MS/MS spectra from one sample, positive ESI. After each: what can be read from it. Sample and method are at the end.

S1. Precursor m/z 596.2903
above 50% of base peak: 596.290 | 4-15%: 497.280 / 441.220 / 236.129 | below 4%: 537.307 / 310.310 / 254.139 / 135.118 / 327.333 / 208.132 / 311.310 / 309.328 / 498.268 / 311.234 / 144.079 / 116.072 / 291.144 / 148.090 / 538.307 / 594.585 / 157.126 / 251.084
By mass alone: 135.118 C10H15+, 116.072 C5H10NO2+. No confident formula. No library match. Retention time: 617 s.

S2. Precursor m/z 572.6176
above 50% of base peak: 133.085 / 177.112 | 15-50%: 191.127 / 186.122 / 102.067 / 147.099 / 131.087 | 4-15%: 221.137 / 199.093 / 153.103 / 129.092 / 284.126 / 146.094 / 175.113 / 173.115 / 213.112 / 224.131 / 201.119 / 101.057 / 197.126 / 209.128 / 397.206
By mass alone: 153.103 C8H13N2O+, 131.087 C10H11+. No confident formula. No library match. Retention time: 409 s.

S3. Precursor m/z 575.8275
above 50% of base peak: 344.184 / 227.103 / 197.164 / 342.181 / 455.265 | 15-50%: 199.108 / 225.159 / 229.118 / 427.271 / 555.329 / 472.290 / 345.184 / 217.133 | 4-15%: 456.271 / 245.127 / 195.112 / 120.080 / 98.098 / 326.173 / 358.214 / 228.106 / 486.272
By mass alone: 98.098 C6H12N+. No confident formula. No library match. Retention time: 366 s.

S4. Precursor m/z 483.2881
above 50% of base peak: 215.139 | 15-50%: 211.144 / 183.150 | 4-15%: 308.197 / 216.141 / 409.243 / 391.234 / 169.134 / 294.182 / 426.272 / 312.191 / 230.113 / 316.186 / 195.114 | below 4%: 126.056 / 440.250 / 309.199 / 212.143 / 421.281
Ranked ion formulas (unconfirmed): C25H43N2O5S+ (93% of fragment height). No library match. Retention time: 275 s.

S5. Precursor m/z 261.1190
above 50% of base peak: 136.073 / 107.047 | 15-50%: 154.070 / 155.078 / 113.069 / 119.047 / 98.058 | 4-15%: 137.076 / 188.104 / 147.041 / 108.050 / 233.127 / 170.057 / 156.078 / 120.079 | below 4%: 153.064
Ranked ion formulas (unconfirmed): C9H17N4O5+ (78% of fragment height). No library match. Retention time: 259 s.

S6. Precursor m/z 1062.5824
above 50% of base peak: 638.346 / 852.474 [C44H70NO15+] / 215.139 | 15-50%: 245.116 [C15H17O3+] / 848.438 [C41H68O18+•] / 853.473 [C40H71NO18+•] / 344.184 / 639.350 / 409.249 [C22H35NO6+•] / 244.132 [C15H18NO2+] / 537.295 / 360.188 [C13H30NO10+] / 229.148 [C15H19NO+•] / 308.193 / 230.116 [C14H16NO2+] / 583.308 / 428.208 [C24H30NO6+] / 519.298 / 594.308 / 373.167 [C21H25O6+] / 326.202 [C25H26+•] | 4-15%: 849.445 [C41H69O18+]
Tentative composition C52H88NO21+. Retention time: 336 s.

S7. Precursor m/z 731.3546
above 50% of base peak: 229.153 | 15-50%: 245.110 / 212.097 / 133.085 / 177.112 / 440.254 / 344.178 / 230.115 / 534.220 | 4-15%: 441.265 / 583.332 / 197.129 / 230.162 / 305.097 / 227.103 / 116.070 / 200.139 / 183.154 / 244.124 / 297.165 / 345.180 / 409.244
By mass alone: 116.070 C5H10NO2+. No confident formula. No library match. Retention time: 378 s.

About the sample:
Sample origin: Cutibacterium acnes
Mass spectrometer: maXis
Sample: medium: BHI with XAD16; method: C18 reversed phase, maXis Q-TOF, ESI positive; treatment: monoculture; material: culture XAD16 extract; extract: methanol-water (4:1); strain: KPA171202; setting: anaerobic
Title: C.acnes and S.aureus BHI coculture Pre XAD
